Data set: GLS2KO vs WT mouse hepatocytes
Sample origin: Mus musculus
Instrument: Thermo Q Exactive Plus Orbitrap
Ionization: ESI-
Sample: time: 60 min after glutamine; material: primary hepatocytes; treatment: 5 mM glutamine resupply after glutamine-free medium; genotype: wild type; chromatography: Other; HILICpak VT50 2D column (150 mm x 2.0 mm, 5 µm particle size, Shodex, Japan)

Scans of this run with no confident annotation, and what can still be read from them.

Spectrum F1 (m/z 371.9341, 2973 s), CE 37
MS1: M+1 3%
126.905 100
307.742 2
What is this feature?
Reads as inorganic or metal-containing ion.

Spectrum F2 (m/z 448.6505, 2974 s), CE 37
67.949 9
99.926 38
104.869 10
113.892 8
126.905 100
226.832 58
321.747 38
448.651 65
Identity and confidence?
Reads as inorganic or metal-containing ion.

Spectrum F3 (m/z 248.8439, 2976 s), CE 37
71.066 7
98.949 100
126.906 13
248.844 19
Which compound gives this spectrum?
Reads as inorganic or metal-containing ion.

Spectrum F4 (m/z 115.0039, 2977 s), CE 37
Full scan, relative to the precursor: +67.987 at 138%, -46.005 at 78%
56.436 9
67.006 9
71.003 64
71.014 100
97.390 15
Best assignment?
Composition C4H3O4-; not identified further.
Peak assignments: 71.014 C3H3O2-

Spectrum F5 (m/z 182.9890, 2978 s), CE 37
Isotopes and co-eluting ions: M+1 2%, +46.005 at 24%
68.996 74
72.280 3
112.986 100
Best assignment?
Composition C3HF6O2-; not identified further.
Peak assignments: 68.996 CF3-; 112.986 C2F3O2-

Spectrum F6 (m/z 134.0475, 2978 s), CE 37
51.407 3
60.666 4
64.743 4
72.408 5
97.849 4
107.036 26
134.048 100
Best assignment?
[M-H]- of C5H5N5, probably Adenine, Nc1nc[nH]c2ncnc1-2. A better scan would help confirm this.
Peak assignments: 107.036 C4H3N4-; 134.048 C5H4N5- precursor
Ranked candidates for C5H5N5 [M-H]-: Adenine, Nc1nc[nH]c2ncnc1-2: 73%; 1,6-dihydroimidazo[4,5-e][1,2,4]triazepine, C1=NNC=Nc2nc[nH]c21: 6%; 2-Aminopurine, Nc1ncc2[nH]cnc2n1: 3%; 3H-imidazo[4,5-b]pyrazin-5-amine, Nc1cnc2nc[nH]c2n1: 3%; not listed: 15%

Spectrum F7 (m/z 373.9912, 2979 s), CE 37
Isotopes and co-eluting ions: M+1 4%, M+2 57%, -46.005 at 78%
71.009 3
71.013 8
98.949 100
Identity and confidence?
Reads as inorganic or metal-containing ion.

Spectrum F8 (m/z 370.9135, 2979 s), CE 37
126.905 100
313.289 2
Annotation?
Reads as inorganic or metal-containing ion.

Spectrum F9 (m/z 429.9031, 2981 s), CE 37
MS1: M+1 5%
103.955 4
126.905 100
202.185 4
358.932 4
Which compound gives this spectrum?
Reads as inorganic or metal-containing ion.

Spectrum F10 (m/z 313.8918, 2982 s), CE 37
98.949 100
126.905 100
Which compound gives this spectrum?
Reads as inorganic or metal-containing ion. The spectrum may be mixed.

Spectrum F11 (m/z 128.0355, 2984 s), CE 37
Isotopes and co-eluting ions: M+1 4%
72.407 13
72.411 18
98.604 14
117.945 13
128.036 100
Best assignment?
Ion formula probably C5H6NO3-. A better scan would help confirm this.

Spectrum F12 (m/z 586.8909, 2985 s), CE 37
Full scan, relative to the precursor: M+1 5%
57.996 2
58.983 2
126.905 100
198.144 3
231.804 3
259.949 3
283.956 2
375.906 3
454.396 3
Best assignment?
Reads as inorganic or metal-containing ion.

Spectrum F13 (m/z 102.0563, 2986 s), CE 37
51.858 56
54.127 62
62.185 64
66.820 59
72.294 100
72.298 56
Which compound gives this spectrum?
Ion formula probably C4H8NO2-. Possibly formed in the source. Much of the strong signal is not assigned to this ion.

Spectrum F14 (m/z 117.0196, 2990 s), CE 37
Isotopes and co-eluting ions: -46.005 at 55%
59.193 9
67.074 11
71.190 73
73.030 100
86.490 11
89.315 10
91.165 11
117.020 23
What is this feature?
Composition C4H5O4-; not identified further. A better scan would help confirm this.

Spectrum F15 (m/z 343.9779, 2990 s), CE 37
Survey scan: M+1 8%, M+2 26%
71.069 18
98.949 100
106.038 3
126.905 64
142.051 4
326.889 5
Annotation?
Reads as inorganic or metal-containing ion.

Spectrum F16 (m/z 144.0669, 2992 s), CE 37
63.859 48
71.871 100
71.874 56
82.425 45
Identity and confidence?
Composition C6H10NO3-; not identified further. A better scan would help confirm this. Much of the strong signal is not assigned to this ion.
